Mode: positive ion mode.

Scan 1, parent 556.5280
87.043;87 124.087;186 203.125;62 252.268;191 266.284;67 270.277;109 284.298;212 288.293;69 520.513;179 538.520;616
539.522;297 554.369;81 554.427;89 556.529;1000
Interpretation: Ion formula C34H70NO4+; adduct and structure open. This scan alone may not settle the call. Observed at 9.3 min.

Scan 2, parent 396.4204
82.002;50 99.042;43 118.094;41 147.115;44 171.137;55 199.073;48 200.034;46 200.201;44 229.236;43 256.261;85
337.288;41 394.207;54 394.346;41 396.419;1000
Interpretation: Tentative composition C26H54NO+. This scan alone may not settle the call. Observed at 9.4 min.

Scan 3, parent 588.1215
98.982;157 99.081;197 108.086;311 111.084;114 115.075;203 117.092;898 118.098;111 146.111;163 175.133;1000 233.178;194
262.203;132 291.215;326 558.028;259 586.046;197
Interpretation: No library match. No confident formula. Low-mass fragments fit 118.098 C4H12N3O+, 117.092 C6H13O2+, 115.075 C6H11O2+, 99.081 C6H11O+. Observed at 9.2 min.

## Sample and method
Organism or sample type: Homo sapiens
Instrument: maXis impact HD
Preparation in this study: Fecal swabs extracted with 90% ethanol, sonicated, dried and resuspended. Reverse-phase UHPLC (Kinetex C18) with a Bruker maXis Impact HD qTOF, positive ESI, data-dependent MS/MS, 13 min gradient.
Extract: 90% ethanol-water
Material: stool (fecal swab)
Method: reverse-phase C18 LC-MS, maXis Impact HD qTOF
Title: American Gut Phase 1 - Metabolomics
